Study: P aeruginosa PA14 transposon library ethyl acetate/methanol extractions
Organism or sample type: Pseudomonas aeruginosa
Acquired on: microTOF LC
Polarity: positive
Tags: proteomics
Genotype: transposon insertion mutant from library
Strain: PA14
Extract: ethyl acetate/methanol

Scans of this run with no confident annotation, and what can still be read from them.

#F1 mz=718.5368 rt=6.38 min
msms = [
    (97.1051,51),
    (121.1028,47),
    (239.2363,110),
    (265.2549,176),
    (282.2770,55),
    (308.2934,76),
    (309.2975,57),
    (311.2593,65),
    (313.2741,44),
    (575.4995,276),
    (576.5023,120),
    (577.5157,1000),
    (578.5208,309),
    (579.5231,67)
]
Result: A weak lead: PE 34:1, C39H76NO8P, [M+H]+. This scan alone may not settle the call.
Fragment ions: 577.5157: C37H69O4+ | 313.2741: C19H37O3+ | 311.2593: C19H35O3+ | 308.2934: C20H38NO+ | 282.2770: C18H36NO+ | 265.2549: C18H33O+ | 239.2363: C16H31O+ | 121.1028: C9H13+

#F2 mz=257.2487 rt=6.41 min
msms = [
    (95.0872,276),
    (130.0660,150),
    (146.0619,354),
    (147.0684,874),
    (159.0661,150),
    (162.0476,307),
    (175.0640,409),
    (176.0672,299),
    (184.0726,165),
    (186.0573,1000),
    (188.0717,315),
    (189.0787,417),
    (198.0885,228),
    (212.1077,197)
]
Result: Ion formula probably C16H33O2+. This scan alone may not settle the call. Some main peaks are unassigned, so the spectrum may be mixed.

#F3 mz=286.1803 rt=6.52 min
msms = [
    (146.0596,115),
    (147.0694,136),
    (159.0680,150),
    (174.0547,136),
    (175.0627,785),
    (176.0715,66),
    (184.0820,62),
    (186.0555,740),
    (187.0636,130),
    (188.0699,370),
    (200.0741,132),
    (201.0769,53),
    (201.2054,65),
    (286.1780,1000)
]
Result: Ion C18H24NO2+, likely [M+H]+ of C18H23NO2; structure open.
Fragment ions: 286.1780: precursor | 188.0699: C11H10NO2+ (loss of C7H14) | 186.0555: C11H8NO2+ | 176.0715: C10H10NO2+ | 174.0547: C10H8NO2+ | 146.0596: C9H8NO+
Structure candidates for C18H23NO2 [M+H]+, most likely first: 1-hydroxy-2-(non-1-en-1-yl)quinolin-4-one, CCCCCCCC=Cc1cc(=O)c2ccccc2n1O (21%) | other (79%)

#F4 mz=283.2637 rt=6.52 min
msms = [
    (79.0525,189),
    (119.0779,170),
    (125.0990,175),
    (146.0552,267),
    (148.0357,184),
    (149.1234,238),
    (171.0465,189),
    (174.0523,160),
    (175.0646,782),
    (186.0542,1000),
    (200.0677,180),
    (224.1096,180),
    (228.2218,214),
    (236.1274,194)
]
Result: Ion formula probably C18H35O2+. This scan alone may not settle the call. Some main peaks are unassigned, so the spectrum may be mixed.

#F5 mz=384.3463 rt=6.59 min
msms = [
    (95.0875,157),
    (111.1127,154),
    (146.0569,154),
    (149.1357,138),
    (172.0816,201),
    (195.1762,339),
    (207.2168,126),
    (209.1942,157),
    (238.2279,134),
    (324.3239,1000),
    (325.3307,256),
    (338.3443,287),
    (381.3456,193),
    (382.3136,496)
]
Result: Ion formula probably C23H46NO3+.
Fragment ions: 338.3443: C22H44NO+ (loss of CH2O2) | 324.3239: C21H42NO+ (loss of C2H4O2) | 195.1762: C13H23O+
Structure candidates for C23H45NO3 [M+H]+, most likely first: [1-(octadecylamino)-1-oxopropan-2-yl] acetate, CCCCCCCCCCCCCCCCCCNC(=O)C(C)OC(C)=O (13%) | 5-(octadecylamino)-5-oxopentanoic acid, CCCCCCCCCCCCCCCCCCNC(=O)CCCC(=O)O (8%) | 3-(2-hydroxyethylamino)henicos-12-enoic acid, CCCCCCCCC=CCCCCCCCCC(CC(=O)O)NCCO (4%) | other (75%)

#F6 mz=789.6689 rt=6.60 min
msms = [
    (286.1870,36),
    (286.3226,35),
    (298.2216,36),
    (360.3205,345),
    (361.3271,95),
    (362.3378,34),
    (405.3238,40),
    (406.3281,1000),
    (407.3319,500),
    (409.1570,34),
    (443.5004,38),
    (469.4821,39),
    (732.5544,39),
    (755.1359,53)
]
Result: Ion formula probably C46H90N2NaO6+.
Fragment ions: 361.3271: C21H45O4+ | 360.3205: C22H43NNaO+

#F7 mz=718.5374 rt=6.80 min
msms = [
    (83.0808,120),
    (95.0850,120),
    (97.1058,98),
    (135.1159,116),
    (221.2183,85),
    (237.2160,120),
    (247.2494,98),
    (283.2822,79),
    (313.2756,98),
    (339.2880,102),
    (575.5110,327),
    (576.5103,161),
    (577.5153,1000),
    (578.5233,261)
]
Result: Likely the lipid PE 34:1 (C39H76NO8P, [M+H]+).
Fragment ions: 578.5233: C33H73NO4P+ | 577.5153: C37H69O4+ | 576.5103: C33H71NO4P+ | 339.2880: C21H39O3+ | 313.2756: C19H37O3+ | 135.1159: C10H15+ | 95.0850: C7H11+

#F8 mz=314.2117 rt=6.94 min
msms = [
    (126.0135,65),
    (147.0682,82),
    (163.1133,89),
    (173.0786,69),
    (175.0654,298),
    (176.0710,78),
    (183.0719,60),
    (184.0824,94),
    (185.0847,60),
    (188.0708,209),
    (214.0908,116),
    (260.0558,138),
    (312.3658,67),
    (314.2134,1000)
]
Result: Ion C20H28NO2+, likely [M+H]+ of C20H27NO2; structure open.
